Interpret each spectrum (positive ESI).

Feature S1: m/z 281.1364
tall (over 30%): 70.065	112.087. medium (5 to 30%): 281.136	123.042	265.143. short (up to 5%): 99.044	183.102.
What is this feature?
Fragments with one fitting formula: 112.087 C5H10N3+, 70.065 C4H8N+. Possible markers: 70.065 (proline immonium). Ranked ion formulas (unconfirmed): C11H17N6O3+ 0.37. Elutes at 2.7 min.

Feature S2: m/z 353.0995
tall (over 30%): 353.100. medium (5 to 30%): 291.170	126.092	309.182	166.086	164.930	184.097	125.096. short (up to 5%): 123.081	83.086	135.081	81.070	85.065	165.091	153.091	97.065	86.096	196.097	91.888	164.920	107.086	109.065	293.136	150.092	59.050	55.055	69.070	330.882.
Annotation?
Fragments with one fitting formula: 150.092 C9H12NO+, 135.081 C9H11O+, 126.092 C7H12NO+, 125.096 C8H13O+, 123.081 C8H11O+, 109.065 C7H9O+, 107.086 C8H11+, 97.065 C6H9O+, 86.096 C5H12N+, 85.065 C5H9O+, 83.086 C6H11+, 81.070 C6H9+, 69.070 C5H9+, 59.050 C3H7O+, 55.055 C4H7+. Elutes at 3.0 min.

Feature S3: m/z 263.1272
tall (over 30%): 203.107 [C13H15O2+ (loss of C2H4O2)]. medium (5 to 30%): 165.055 [C9H9O3+ (loss of C6H10O)]	204.110	161.060 [C10H9O2+]	138.092	263.127 [precursor]	165.091 [C10H13O2+ (loss of C5H6O2)]	223.097 [C12H15O4+ (loss of C3H4)]	187.112 [C13H15O+ (loss of C2H4O3)]	109.065 [C7H9O+]	191.071 [C11H11O3+ (loss of C4H8O)]	107.086 [C8H11+]	113.060 [C6H9O2+]. short (up to 5%): 203.071 [C12H11O3+ (loss of C3H8O)]	99.044 [C5H7O2+]	126.092	81.070 [C6H9+]	245.117	93.070	96.081	206.058	149.060	247.133	135.081	173.133	121.065	89.023	85.065.
Identity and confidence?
Ion C15H19O4+, likely [M+H]+ of C15H18O4; structure open. Elutes at 3.3 min.

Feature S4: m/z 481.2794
tall (over 30%): 315.232 [C21H31O2+]	187.148 [C14H19+]	375.253 [C23H35O4+]	327.195	369.206 [C23H29O4+]	309.185	339.232 [C23H31O2+]	243.138 [C16H19O2+]. medium (5 to 30%): 161.132 [C12H17+]	357.242 [C23H33O3+]	145.101 [C11H13+]	367.227 [C24H31O3+]	387.216 [C23H31O5+ (loss of C3H10O3)]	171.117 [C13H15+]	303.159 [C18H23O4+]	316.235	173.133 [C13H17+]	351.196 [C23H27O3+]	385.237 [C24H33O4+ (loss of C2H8O4)]	233.154 [C15H21O2+]	95.086 [C7H11+]	297.221 [C21H29O+]	325.216	137.096 [C9H13O+]	159.117 [C12H15+]	323.201	273.185 [C18H25O2+]	297.185.
What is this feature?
Best ion formula, uncertain: C26H41O8+. Elutes at 3.5 min.

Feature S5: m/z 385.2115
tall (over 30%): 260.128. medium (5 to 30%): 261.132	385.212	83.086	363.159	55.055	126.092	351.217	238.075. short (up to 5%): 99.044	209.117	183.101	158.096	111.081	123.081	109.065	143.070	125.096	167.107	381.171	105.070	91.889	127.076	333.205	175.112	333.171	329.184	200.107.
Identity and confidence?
Fragments with one fitting formula: 126.092 C7H12NO+, 83.086 C6H11+, 55.055 C4H7+. Elutes at 3.6 min.

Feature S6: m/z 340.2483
tall (over 30%): 150.128 [C10H16N+]	322.238 [C19H32NO3+ (loss of H2O)]	90.977. medium (5 to 30%): 167.107 [C10H15O2+]	107.086 [C8H11+]	94.065 [C6H8N+]	95.073	151.131	95.086 [C7H11+]	133.101 [C10H13+]	323.240	195.102 [C11H15O3+]	93.070 [C7H9+]	157.122 [C9H17O2+]	267.159 [C15H23O4+ (loss of C4H11N)]	109.101 [C8H13+]	125.096 [C8H13O+]	307.190	325.201	305.175	289.180	69.070 [C5H9+]	207.102	123.081 [C8H11O+]	81.070 [C6H9+]	139.112 [C9H15O+]	151.112 [C10H15O+]	153.091 [C9H13O2+].
What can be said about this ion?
Ion C19H34NO4+, likely [M+H]+ of C19H33NO4; structure open. Elutes at 4.1 min.

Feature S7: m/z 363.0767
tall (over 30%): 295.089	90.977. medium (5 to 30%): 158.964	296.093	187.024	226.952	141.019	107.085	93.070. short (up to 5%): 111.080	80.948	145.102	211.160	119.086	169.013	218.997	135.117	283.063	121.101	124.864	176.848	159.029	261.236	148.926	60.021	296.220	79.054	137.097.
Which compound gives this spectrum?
Reads as inorganic or metal-containing ion. Elutes at 4.4 min.

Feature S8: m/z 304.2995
tall (over 30%): 304.300 [precursor]	91.054 [C7H7+]	90.977	180.102. medium (5 to 30%): 58.066 [C3H8N+]	212.237 [C14H30N+ (loss of C7H8)]	81.070 [C6H9+]	199.170	92.058	83.086 [C6H11+]	109.101 [C8H13+]. short (up to 5%): 113.060	69.070 [C5H9+]	259.170	236.907	95.085 [C7H11+]	119.086 [C9H11+]	107.085 [C8H11+]	177.164 [C13H21+]	246.810	80.948	285.281	200.245	66.061	191.839	166.086	223.850	239.159.
What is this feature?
[M]+ of C21H38N; probably Benzododecinium, CCCCCCCCCCCC[N+](C)(C)Cc1ccccc1 or a near isomer. Likely class: Benzene and substituted derivatives. Elutes at 5.0 min.
Possible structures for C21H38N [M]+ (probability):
- Benzododecinium, CCCCCCCCCCCC[N+](C)(C)Cc1ccccc1: 85%
- none of these: 15%

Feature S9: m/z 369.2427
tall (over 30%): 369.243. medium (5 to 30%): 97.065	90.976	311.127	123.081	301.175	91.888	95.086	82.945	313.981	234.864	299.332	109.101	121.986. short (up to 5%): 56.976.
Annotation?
Best ion formula, uncertain: C24H33O3+. This scan alone may not settle the call. Elutes at 5.2 min.

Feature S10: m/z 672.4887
tall (over 30%): 103.039 [C4H7O3+]	71.086 [C5H11+]	57.070 [C4H9+]	89.060 [C4H9O2+]. medium (5 to 30%): 133.086 [C6H13O3+]	85.101 [C6H13+]	87.044 [C4H7O2+]	59.050 [C3H7O+]	175.096 [C8H15O4+]	103.075 [C5H11O2+]	147.065 [C6H11O4+]	462.157	154.173	117.091 [C6H13O2+]	531.386	191.091 [C8H15O5+]	69.070 [C5H9+]	519.455	202.802	100.913	182.870	197.864	310.342. short (up to 5%): 127.094.
Which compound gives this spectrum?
[M+NH4]+ of C33H66O12; a weak lead is CCCCCCCCCCCCCOCCOCCOCCOCCOCCOCCOCCOCCOCCOCC(=O)O or something close to it. Likely class: Carboxylic acids and derivatives. Elutes at 5.9 min.
Possible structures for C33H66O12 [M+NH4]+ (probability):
- CCCCCCCCCCCCCOCCOCCOCCOCCOCCOCCOCCOCCOCCOCC(=O)O: 51%
- none of these: 49%

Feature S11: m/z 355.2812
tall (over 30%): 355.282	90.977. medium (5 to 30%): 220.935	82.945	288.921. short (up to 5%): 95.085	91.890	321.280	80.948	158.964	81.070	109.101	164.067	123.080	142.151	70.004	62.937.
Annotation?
Composition C19H40NaO4+; not identified further. This ion alone may not settle the call. Elutes at 6.1 min.

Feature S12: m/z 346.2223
tall (over 30%): 90.977	89.060 [C4H9O2+]	151.097 [C6H15O4+]. medium (5 to 30%): 313.274	64.978	99.044 [C5H7O2+]	97.065 [C6H9O+]	71.086 [C5H11+]	113.060 [C6H9O2+]	121.102 [C9H13+]	109.065 [C7H9O+]	83.086 [C6H11+]	81.070 [C6H9+]	169.086 [C9H13O3+]	184.889	123.081 [C8H11O+]	95.086 [C7H11+]	301.189	57.070 [C4H9+]	91.887	115.075 [C6H11O2+]	258.938	334.174	135.835.
What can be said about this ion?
Best ion formula, uncertain: C17H32NO6+. Elutes at 6.6 min.

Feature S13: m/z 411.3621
tall (over 30%): 149.096 [C10H13O+]. medium (5 to 30%): 123.042	69.070 [C5H9+]	223.094	150.100	109.101 [C8H13+]	140.069	81.070 [C6H9+]	95.086 [C7H11+]	137.133 [C10H17+]	91.888	286.107	125.060	115.847	61.012	57.898.
Which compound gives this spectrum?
Ion C29H47O+, likely [M+H]+ of C29H46O; structure open. This scan alone may not settle the call. Elutes at 7.1 min.
Possible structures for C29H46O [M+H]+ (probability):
- CC(C)=CCCC(C)CCCC(C)=CCCC1(C)CCc2cc(C)c(C)c(C)c2O1: 24%
- CC(C)=CCCC(C)=CCCC(C)CCCC1(C)CCc2c(C)cc(C)c(C)c2O1 (in silico): 11%
- none of these: 65%

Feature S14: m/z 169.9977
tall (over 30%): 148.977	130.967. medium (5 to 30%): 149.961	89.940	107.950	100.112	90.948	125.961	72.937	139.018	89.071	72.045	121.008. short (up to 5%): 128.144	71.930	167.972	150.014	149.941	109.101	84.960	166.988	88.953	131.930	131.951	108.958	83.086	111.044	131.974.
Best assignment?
Reads as inorganic or metal-containing ion. Elutes at 9.0 min.

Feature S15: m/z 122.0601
tall (over 30%): 122.060 [precursor]	61.040	105.034 [C7H5O+ (loss of NH3)]	79.054 [C6H7+ (loss of HNCO)]	95.049 [C6H7O+ (loss of HCN)]	105.070	79.018 [C5H3O+ (loss of C2H5N)]. medium (5 to 30%): 96.044 [C5H6NO+ (loss of C2H2)]	100.024	70.013	62.930	67.055 [C5H7+ (loss of C2HNO)]	88.023	80.050 [C5H6N+ (loss of C2H2O)]	82.014	81.070	93.070	95.085	112.039	83.091	53.940	62.985	55.065.
Identity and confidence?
Composition C7H8NO+; not identified further. Likely class: Benzene and substituted derivatives. Elutes at 9.0 min.

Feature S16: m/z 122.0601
tall (over 30%): 122.060 [precursor]	105.034 [C7H5O+ (loss of NH3)]	79.054 [C6H7+ (loss of HNCO)]	95.049 [C6H7O+ (loss of HCN)]	61.040	79.018 [C5H3O+ (loss of C2H5N)]. medium (5 to 30%): 96.045 [C5H6NO+ (loss of C2H2)]	100.024	105.070	88.023	95.086	67.055 [C5H7+ (loss of C2HNO)]	97.008	116.966	81.070	95.060	100.071	94.065 [C6H8N+ (loss of CO)]	80.050 [C5H6N+ (loss of C2H2O)]	70.013	82.014	102.948	94.043	61.084.
Best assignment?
Tentatively Benzamide, NC(=O)c1ccccc1 (C7H7NO, [M+H]+). Likely class: Benzene and substituted derivatives. Elutes at 9.9 min.
Possible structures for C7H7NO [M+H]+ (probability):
- Benzamide, NC(=O)c1ccccc1: 52%
- none of these: 48%

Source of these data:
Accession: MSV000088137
